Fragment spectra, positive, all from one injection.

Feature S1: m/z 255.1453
(70.0655 6) C4H8N+ (loss of C7H11N3O3) | (72.0811 11) C4H10N+ (loss of C7H9N3O3) | (83.0606 2) | (84.0810 5) C5H10N+ (loss of C6H9N3O3) | (110.0714 100) C5H8N3+ (loss of C6H11NO3) | (111.0747 2) | (138.0664 4) | (156.0771 77) C6H10N3O2+ (loss of C5H9NO) | (157.0809 2) | (164.1185 5) C9H14N3+ (loss of C2H5NO3) | (166.0614 5) C7H8N3O2+ (loss of C4H11NO) | (195.1131 3) | (209.1401 10) C10H17N4O+ (loss of CH2O2) | (237.1350 13) C11H17N4O2+ (loss of H2O) | (255.1453 21) precursor
Interpretation: Likely valylhistidine, CC(C)C(N)C(=O)NC(Cc1cnc[nH]1)C(=O)O or a close isomer (C11H18N4O3, [M+H]+). Class: Carboxylic acids and derivatives. (p = 0.72). Elutes at 0.3 min.
Ranked candidates for C11H18N4O3 [M+H]+: valylhistidine, CC(C)C(N)C(=O)NC(Cc1cnc[nH]1)C(=O)O (0.72); none of these (0.28)

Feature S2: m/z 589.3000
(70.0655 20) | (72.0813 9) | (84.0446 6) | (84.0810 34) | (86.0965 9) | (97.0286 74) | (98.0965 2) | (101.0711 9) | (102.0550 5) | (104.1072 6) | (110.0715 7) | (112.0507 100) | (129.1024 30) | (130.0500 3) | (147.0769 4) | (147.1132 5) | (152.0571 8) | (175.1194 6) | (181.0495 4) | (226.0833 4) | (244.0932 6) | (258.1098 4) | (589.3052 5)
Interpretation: Small ions: 112.0507 C4H6N3O+, 110.0715 C5H8N3+, 104.1072 C5H14NO+, 101.0711 C4H9N2O+, 97.0286 C5H5O2+, 86.0965 C5H12N+, 84.0810 C5H10N+, 84.0446 C4H6NO+, 72.0813 C4H10N+, 70.0655 C4H8N+. Commonly read as 84.0810 (lysine or pipecolate immonium), 70.0655 (proline immonium), though other structures fit. No formula scored well. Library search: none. Elutes at 0.3 min.

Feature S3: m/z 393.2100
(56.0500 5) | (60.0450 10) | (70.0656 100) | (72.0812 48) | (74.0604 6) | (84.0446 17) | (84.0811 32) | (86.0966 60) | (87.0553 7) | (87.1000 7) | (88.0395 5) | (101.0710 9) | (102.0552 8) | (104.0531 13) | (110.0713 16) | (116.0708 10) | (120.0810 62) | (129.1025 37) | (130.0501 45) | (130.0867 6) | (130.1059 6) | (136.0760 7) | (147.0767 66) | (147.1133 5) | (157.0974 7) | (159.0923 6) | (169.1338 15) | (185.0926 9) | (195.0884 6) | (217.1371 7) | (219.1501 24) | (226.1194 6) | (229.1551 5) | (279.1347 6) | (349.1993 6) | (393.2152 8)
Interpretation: Small ions: 169.1338 C9H17N2O+, 159.0923 C10H11N2+, 157.0974 C7H13N2O2+, 147.1133 C6H15N2O2+, 147.0767 C5H11N2O3+, 136.0760 C8H10NO+, 130.0867 C6H12NO2+, 130.0501 C5H8NO3+, 120.0810 C8H10N+, 116.0708 C5H10NO2+, 110.0713 C5H8N3+, 102.0552 C4H8NO2+, 101.0710 C4H9N2O+, 88.0395 C3H6NO2+, 87.0553 C3H7N2O+, 86.0966 C5H12N+, 84.0811 C5H10N+, 84.0446 C4H6NO+, 74.0604 C3H8NO+, 72.0812 C4H10N+, 70.0656 C4H8N+, 60.0450 C2H6NO+, 56.0500 C3H6N+. Commonly read as 120.0810 (phenylalanine immonium), 110.0713 (histidine immonium), 86.0966 (leucine or isoleucine immonium), though other structures fit. Ranked ion formulas (unconfirmed): C14H29N6O7+ (score 0.47, explains 94%). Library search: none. Elutes at 0.7 min.

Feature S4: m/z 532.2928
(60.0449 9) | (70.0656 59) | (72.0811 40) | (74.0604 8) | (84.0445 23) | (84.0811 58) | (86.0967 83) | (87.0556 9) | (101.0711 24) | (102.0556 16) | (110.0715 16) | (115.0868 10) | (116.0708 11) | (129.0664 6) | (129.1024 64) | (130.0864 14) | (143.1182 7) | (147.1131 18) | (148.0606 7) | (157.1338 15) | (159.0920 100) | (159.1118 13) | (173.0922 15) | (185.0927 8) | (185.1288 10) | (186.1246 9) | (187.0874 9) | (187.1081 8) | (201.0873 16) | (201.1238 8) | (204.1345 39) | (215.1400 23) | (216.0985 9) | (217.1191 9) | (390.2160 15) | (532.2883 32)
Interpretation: Small ions: 173.0922 C7H13N2O3+, 159.0920 C10H11N2+, 157.1338 C8H17N2O+, 147.1131 C6H15N2O2+, 143.1182 C7H15N2O+, 130.0864 C6H12NO2+, 129.0664 C5H9N2O2+, 116.0708 C5H10NO2+, 115.0868 C5H11N2O+, 110.0715 C5H8N3+, 102.0556 C4H8NO2+, 101.0711 C4H9N2O+, 87.0556 C3H7N2O+, 86.0967 C5H12N+, 84.0811 C5H10N+, 84.0445 C4H6NO+, 74.0604 C3H8NO+, 72.0811 C4H10N+, 70.0656 C4H8N+, 60.0449 C2H6NO+. Commonly read as 159.0920 (tryptophan immonium), 110.0715 (histidine immonium), 86.0967 (leucine or isoleucine immonium), though other structures fit. Ranked ion formulas (unconfirmed): C30H38N5O4+ (score 0.10, explains 100%). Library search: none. Elutes at 0.7 min.

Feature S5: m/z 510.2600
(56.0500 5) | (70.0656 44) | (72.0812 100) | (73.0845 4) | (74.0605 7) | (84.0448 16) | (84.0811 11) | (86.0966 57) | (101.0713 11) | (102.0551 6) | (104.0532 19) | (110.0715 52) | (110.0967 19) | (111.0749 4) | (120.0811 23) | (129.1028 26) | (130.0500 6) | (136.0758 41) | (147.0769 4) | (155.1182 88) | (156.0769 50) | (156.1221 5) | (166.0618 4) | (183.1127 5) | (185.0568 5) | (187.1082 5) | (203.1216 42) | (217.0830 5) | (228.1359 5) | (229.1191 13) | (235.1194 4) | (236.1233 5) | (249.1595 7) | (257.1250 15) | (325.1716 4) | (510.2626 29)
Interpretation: Small ions: 156.0769 C6H10N3O2+, 155.1182 C8H15N2O+, 136.0758 C8H10NO+, 130.0500 C5H8NO3+, 120.0811 C8H10N+, 110.0967 C7H12N+, 110.0715 C5H8N3+, 102.0551 C4H8NO2+, 101.0713 C4H9N2O+, 86.0966 C5H12N+, 84.0811 C5H10N+, 84.0448 C4H6NO+, 74.0605 C3H8NO+, 72.0812 C4H10N+, 70.0656 C4H8N+. Commonly read as 136.0758 (tyrosine immonium), 120.0811 (phenylalanine immonium), 110.0715 (histidine immonium), though other structures fit. No formula scored well. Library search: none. Elutes at 0.9 min.

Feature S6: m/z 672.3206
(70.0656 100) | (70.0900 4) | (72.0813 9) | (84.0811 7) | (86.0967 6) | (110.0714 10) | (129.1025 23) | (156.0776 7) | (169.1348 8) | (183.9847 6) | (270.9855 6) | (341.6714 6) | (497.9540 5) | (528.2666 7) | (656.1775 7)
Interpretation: Small ions: 110.0714 C5H8N3+, 86.0967 C5H12N+, 84.0811 C5H10N+, 72.0813 C4H10N+, 70.0656 C4H8N+. Commonly read as 70.0656 (proline immonium), though other structures fit. No formula scored well. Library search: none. Elutes at 1.1 min.

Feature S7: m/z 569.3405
(70.0656 100) C4H8N+ | (72.0812 11) C4H10N+ | (75.1066 5) | (81.0234 4) | (84.0810 9) C5H10N+ | (86.0968 9) C5H12N+ | (110.0714 37) C5H8N3+ | (112.0873 28) C5H10N3+ | (116.0706 8) C5H10NO2+ | (120.0813 18) C8H10N+ | (129.1027 25) | (136.0765 8) C8H10NO+ | (140.0690 5) | (140.0816 7) C6H10N3O+ | (147.1120 5) | (156.0768 6) C6H10N3O2+ | (157.1086 27) C6H13N4O+ | (169.1346 10) C9H17N2O+ | (171.1133 18) C8H15N2O2+ | (183.1506 5) C10H19N2O+ | (199.1084 11) C9H15N2O3+ | (211.1562 63) C10H19N4O+ | (228.1832 24) C10H22N5O+ | (239.1502 5) | (270.1479 5) | (436.3395 5) C22H42N7O2+ (loss of C3H3NO5) | (569.3444 44) precursor
Interpretation: Likely formula C25H44N8O7 ([M+H]+, ion C25H45N8O7+). (p = 0.77). Elutes at 1.1 min.

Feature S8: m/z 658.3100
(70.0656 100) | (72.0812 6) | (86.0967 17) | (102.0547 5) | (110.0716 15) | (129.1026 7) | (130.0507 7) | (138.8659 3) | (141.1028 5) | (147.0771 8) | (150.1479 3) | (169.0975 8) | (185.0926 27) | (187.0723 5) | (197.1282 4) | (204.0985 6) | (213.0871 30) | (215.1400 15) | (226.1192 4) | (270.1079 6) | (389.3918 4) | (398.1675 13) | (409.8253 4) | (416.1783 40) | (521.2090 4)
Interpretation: Small ions: 169.0975 C8H13N2O2+, 147.0771 C5H11N2O3+, 141.1028 C7H13N2O+, 130.0507 C5H8NO3+, 110.0716 C5H8N3+, 86.0967 C5H12N+, 72.0812 C4H10N+, 70.0656 C4H8N+. Commonly read as 86.0967 (leucine or isoleucine immonium), 70.0656 (proline immonium), though other structures fit. No formula scored well. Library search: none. Elutes at 1.2 min.

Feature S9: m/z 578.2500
(52.9429 5) | (70.0656 79) C4H8N+ | (71.0692 6) | (72.0812 9) C4H10N+ | (84.0447 7) C4H6NO+ | (86.0966 38) C5H12N+ | (102.0554 15) C4H8NO2+ | (110.0716 7) C5H8N3+ | (116.0712 15) C5H10NO2+ | (129.1026 11) | (130.0864 6) C6H12NO2+ | (134.0444 7) C4H8NO4+ | (136.0762 34) C8H10NO+ | (141.0642 6) | (159.0913 7) C10H11N2+ | (213.1242 100) C10H17N2O3+ | (369.9891 7) | (390.1485 8)
Interpretation: Best ion formula, uncertain: C23H40N5O10S+. This spectrum alone may not be enough to confirm it. (p = 0.72). Elutes at 1.4 min.

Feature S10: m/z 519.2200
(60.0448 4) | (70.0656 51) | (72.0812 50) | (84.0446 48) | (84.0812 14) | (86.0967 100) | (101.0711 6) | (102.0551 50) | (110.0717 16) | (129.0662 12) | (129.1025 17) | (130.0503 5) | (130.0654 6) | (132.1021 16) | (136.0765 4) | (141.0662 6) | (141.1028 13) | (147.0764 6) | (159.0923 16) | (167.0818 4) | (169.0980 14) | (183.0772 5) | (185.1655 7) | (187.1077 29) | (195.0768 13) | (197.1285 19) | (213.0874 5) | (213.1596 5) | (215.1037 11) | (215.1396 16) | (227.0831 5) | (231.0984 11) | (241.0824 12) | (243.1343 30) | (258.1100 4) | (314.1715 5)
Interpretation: Small ions: 169.0980 C8H13N2O2+, 159.0923 C10H11N2+, 147.0764 C5H11N2O3+, 141.1028 C7H13N2O+, 141.0662 C6H9N2O2+, 132.1021 C6H14NO2+, 130.0654 C9H8N+, 130.0503 C5H8NO3+, 129.0662 C5H9N2O2+, 110.0717 C5H8N3+, 102.0551 C4H8NO2+, 101.0711 C4H9N2O+, 86.0967 C5H12N+, 84.0812 C5H10N+, 84.0446 C4H6NO+, 72.0812 C4H10N+, 70.0656 C4H8N+. Commonly read as 159.0923 (tryptophan immonium), 110.0717 (histidine immonium), 86.0967 (leucine or isoleucine immonium), though other structures fit. Ranked ion formulas (unconfirmed): C22H35N2O12+ (score 0.29, explains 96%). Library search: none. Elutes at 1.5 min.

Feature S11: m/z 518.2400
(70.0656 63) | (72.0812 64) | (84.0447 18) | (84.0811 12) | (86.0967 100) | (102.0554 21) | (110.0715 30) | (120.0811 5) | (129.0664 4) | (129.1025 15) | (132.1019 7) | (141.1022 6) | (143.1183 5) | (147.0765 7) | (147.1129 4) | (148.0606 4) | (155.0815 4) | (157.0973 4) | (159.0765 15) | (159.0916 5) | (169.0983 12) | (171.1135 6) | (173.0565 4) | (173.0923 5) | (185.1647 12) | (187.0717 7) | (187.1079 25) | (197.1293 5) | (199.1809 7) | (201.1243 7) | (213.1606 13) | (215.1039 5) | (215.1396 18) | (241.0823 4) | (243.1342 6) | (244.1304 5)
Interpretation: Small ions: 173.0923 C7H13N2O3+, 171.1135 C8H15N2O2+, 159.0916 C10H11N2+, 159.0765 C6H11N2O3+, 147.0765 C5H11N2O3+, 120.0811 C8H10N+, 110.0715 C5H8N3+, 102.0554 C4H8NO2+, 86.0967 C5H12N+, 84.0811 C5H10N+, 84.0447 C4H6NO+, 72.0812 C4H10N+, 70.0656 C4H8N+. Commonly read as 110.0715 (histidine immonium), 86.0967 (leucine or isoleucine immonium), 84.0447 (glutamate or glutamine fragment), though other structures fit. Ranked ion formulas (unconfirmed): C28H32N5O5+ (score 0.10, explains 96%). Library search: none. Elutes at 1.6 min.

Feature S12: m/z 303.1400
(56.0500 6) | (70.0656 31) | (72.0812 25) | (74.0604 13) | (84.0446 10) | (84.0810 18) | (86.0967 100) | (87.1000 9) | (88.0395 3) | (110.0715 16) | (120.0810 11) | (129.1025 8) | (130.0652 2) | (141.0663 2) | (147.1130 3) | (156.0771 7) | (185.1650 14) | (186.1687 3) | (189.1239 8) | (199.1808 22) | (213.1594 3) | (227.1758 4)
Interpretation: Small ions: 156.0771 C6H10N3O2+, 110.0715 C5H8N3+, 86.0967 C5H12N+, 84.0810 C5H10N+, 84.0446 C4H6NO+, 74.0604 C3H8NO+, 72.0812 C4H10N+, 70.0656 C4H8N+, 56.0500 C3H6N+. Commonly read as 110.0715 (histidine immonium), 86.0967 (leucine or isoleucine immonium), 84.0810 (lysine or pipecolate immonium), though other structures fit. No formula scored well. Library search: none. Elutes at 1.6 min.

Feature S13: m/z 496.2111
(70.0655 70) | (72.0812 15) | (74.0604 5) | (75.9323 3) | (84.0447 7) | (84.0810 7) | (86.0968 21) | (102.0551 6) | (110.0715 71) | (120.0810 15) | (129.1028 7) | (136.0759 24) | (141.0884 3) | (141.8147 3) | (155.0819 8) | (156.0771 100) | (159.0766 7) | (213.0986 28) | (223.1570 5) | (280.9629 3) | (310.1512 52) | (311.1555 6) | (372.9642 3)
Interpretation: Small ions: 159.0766 C6H11N2O3+, 156.0771 C6H10N3O2+, 155.0819 C7H11N2O2+, 136.0759 C8H10NO+, 120.0810 C8H10N+, 110.0715 C5H8N3+, 102.0551 C4H8NO2+, 86.0968 C5H12N+, 84.0810 C5H10N+, 84.0447 C4H6NO+, 74.0604 C3H8NO+, 72.0812 C4H10N+, 70.0655 C4H8N+. Commonly read as 136.0759 (tyrosine immonium), 110.0715 (histidine immonium), 86.0968 (leucine or isoleucine immonium), though other structures fit. No formula scored well. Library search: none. Elutes at 1.7 min.

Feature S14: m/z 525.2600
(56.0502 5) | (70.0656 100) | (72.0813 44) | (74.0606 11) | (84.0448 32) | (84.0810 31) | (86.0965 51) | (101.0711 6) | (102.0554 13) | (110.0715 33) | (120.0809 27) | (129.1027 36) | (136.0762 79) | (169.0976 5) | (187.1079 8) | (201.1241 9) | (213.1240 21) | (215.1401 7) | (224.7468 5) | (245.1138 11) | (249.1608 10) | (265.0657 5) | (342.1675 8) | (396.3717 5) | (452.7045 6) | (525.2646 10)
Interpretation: Ranked ion formulas (unconfirmed): C29H37N2O7+ (score 0.54, explains 91%). Under C29H37N2O7+: fragment formulas: 249.1608 C14H21N2O2+, 245.1138 C10H17N2O5+, 215.1401 C10H19N2O3+, 213.1240 C10H17N2O3+, 201.1241 C9H17N2O3+, 187.1079 C8H15N2O3+, 169.0976 C8H13N2O2+, 136.0762 C8H10NO+, 120.0809 C8H10N+, 102.0554 C4H8NO2+, 101.0711 C4H9N2O+, 86.0965 C5H12N+, 84.0810 C5H10N+, 84.0448 C4H6NO+, 74.0606 C3H8NO+, 72.0813 C4H10N+, 70.0656 C4H8N+, 56.0502 C3H6N+. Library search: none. Elutes at 1.9 min.

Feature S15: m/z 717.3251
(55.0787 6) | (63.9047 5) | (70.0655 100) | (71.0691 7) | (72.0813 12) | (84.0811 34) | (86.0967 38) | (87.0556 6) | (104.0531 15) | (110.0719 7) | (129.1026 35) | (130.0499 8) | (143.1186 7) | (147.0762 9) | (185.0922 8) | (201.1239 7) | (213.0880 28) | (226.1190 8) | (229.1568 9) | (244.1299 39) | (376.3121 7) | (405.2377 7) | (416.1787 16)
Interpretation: Small ions: 147.0762 C5H11N2O3+, 143.1186 C7H15N2O+, 130.0499 C5H8NO3+, 87.0556 C3H7N2O+, 86.0967 C5H12N+, 84.0811 C5H10N+, 72.0813 C4H10N+, 70.0655 C4H8N+. Commonly read as 86.0967 (leucine or isoleucine immonium), 84.0811 (lysine or pipecolate immonium), 70.0655 (proline immonium), though other structures fit. No formula scored well. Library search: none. Elutes at 1.9 min.

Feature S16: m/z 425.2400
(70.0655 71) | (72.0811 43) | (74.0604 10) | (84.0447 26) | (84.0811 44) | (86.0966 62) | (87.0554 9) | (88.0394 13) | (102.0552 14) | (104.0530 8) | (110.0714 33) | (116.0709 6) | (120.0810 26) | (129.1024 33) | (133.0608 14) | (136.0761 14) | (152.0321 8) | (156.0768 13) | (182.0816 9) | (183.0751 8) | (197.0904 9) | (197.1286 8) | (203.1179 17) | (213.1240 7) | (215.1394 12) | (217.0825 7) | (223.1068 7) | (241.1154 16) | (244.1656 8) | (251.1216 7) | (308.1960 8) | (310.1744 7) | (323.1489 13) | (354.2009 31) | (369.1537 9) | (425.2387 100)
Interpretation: Ranked ion formulas (unconfirmed): C20H33N4O6+ (score 0.63, explains 91%). If right, neutral C20H32N4O6, [M+H]+. Under C20H33N4O6+: main product ions: 323.1489 C17H23O6+, 244.1656 C11H22N3O3+, 241.1154 C6H17N4O6+, 217.0825 C8H13N2O5+, 215.1394 C10H19N2O3+, 213.1240 C10H17N2O3+, 203.1179 C12H15N2O+, 197.1286 C10H17N2O2+, 182.0816 C9H12NO3+, 156.0768 C6H10N3O2+, 136.0761 C8H10NO+, 133.0608 C4H9N2O3+, 120.0810 C8H10N+, 116.0709 C5H10NO2+, 110.0714 C5H8N3+, 102.0552 C4H8NO2+, 88.0394 C3H6NO2+, 87.0554 C3H7N2O+, 86.0966 C5H12N+, 84.0811 C5H10N+, 84.0447 C4H6NO+, 74.0604 C3H8NO+, 72.0811 C4H10N+, 70.0655 C4H8N+. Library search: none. Elutes at 2.0 min.

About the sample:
Organism: Mus musculus
MS platform: Q Exactive
Sample: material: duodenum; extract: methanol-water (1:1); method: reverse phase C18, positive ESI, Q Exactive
Dataset: ABX 3D Mouse Plates 1-16
Repository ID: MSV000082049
